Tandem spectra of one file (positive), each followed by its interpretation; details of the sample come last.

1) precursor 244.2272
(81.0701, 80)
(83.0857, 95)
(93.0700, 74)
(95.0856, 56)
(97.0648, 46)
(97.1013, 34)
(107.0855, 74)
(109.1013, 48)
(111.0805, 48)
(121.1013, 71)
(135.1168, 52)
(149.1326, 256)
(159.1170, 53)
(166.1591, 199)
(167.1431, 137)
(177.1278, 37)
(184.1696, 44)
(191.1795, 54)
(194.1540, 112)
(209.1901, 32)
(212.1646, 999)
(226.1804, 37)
Ion formula C14H30NO2+; adduct and structure open. Some main peaks are unassigned, so the spectrum may be mixed. tR 491 s.

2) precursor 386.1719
(153.0911, 8)
(214.0559, 49) "C12H10N2S+•"
(215.0644, 7)
(230.0093, 20) "C12H8NS2+"
(246.0282, 56) "C12H10N2S2+•"
(247.0360, 72) "C12H11N2S2+"
(274.0469, 213) "C13H12N3S2+"
(291.1595, 7)
(303.0982, 10)
(319.1546, 11)
(330.1097, 317) "C17H20N3S2+"
(337.1272, 10)
(337.1649, 7)
(351.1803, 8)
(386.1721, 999) "C21H28N3S2+ precursor"
Tentative composition C21H28N3S2+. tR 491 s.

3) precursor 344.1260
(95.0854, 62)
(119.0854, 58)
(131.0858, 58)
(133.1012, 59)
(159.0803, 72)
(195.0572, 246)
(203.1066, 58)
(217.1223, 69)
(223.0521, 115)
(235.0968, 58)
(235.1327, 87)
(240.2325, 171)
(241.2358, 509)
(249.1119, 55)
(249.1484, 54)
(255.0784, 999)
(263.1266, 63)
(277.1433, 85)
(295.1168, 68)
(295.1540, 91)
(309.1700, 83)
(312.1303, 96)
Likely calcium adduct ion: CaC13H24N2O6+. tR 492 s.

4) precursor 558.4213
(99.0804, 31)
(101.0963, 32)
(115.0755, 110) "C6H11O2+"
(117.0911, 999) "C6H13O2+"
(175.1331, 414) "C9H19O3+"
(184.0734, 25)
(233.1749, 134) "C12H25O4+"
(251.1853, 21)
(291.2164, 39)
(541.3957, 31)
Tentatively PPG (9), CC(O)COC(C)COC(C)COC(C)COC(C)COC(C)COC(C)COC(C)COC(C)CO (C27H56O10, [M+NH4]+). tR 494 s.
Candidates for C27H56O10 [M+NH4]+, with the chance of each: PPG (9), CC(O)COC(C)COC(C)COC(C)COC(C)COC(C)COC(C)COC(C)COC(C)CO: 0.67; other: 0.33

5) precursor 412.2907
(99.0440, 69) "C5H7O2+"
(157.1225, 999) "C9H17O2+"
(215.1071, 62) "C14H15O2+"
(257.1530, 77)
(285.1486, 76)
(299.1637, 67)
(303.1224, 65)
(303.1590, 65)
(317.1386, 89)
(317.1750, 79)
(331.1909, 78)
(335.1486, 79)
(345.1326, 63)
(345.1701, 105)
(349.1645, 77)
(359.1856, 72)
(363.1425, 95)
(363.1823, 115)
(377.1562, 84)
(377.1989, 120)
(395.1644, 87)
(395.2169, 75)
Tentative composition C19H42NO8+. The call may need more than this one scan. tR 494 s.

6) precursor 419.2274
(83.0493, 118) "C5H7O+"
(85.1012, 58) "C6H13+"
(93.0700, 56) "C7H9+"
(97.0650, 77) "C6H9O+"
(101.0599, 92) "C5H9O2+"
(107.0854, 57) "C8H11+"
(111.0442, 601) "C6H7O2+"
(115.0755, 87) "C6H11O2+"
(123.0803, 53) "C8H11O+"
(129.0546, 251) "C6H9O3+"
(131.0856, 64) "C10H11+"
(135.0802, 53) "C9H11O+"
(143.0705, 141) "C7H11O3+"
(147.0653, 74) "C6H11O4+"
(149.0234, 105) "C8H5O3+"
(157.1011, 53) "C12H13+"
(161.0810, 110) "C7H13O4+"
(169.0865, 100) "C9H13O3+"
(173.0961, 58) "C12H13O+"
(187.0967, 228) "C9H15O4+"
(201.1122, 999) "C10H17O4+"
(259.1544, 365) "C13H23O5+"
[M+H]+ of C20H34O9; probably (AA-BD)2 linear, O=C(O)CCCCC(=O)OCCCCOC(=O)CCCCC(=O)OCCCCO or a near isomer. tR 495 s.

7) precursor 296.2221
(105.0699, 44) "C8H9+"
(123.1170, 44) "C9H15+"
(133.1011, 57) "C10H13+"
(151.0756, 92) "C9H11O2+"
(157.1012, 48) "C12H13+"
(159.1174, 51) "C12H15+"
(175.1115, 75)
(179.0705, 114)
(187.1482, 47) "C14H19+"
(205.1590, 63) "C14H21O+"
(211.0969, 63)
(215.0473, 49)
(215.1427, 75) "C15H19O+"
(219.1013, 70)
(219.1380, 50) "C14H19O2+"
(233.1538, 142) "C15H21O2+"
(247.0730, 72)
(247.1326, 86)
(251.1642, 999) "C15H23O3+"
(261.1488, 136)
(279.1241, 46)
(279.1592, 231)
Ion C17H30NO3+, likely [M+NH4]+ of C17H26O3; structure open. tR 495 s.

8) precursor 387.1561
(215.0401, 43) "C12H9NOS+•"
(247.0133, 13)
(248.0201, 68) "C12H10NOS2+"
(275.0308, 283) "C13H11N2OS2+"
(304.0825, 8)
(331.0935, 388) "C17H19N2OS2+"
(387.1558, 999) "C21H27N2OS2+ precursor"
Tentative composition C21H27N2OS2+. tR 496 s.

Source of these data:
Source given for the study: Ocean Environmental Samples
Acquired on: Q Exactive
Method: Q Exactive LC-MS
Title: 220420 PlumesBlooms EnvMetabOrbi
Keywords: Ocean
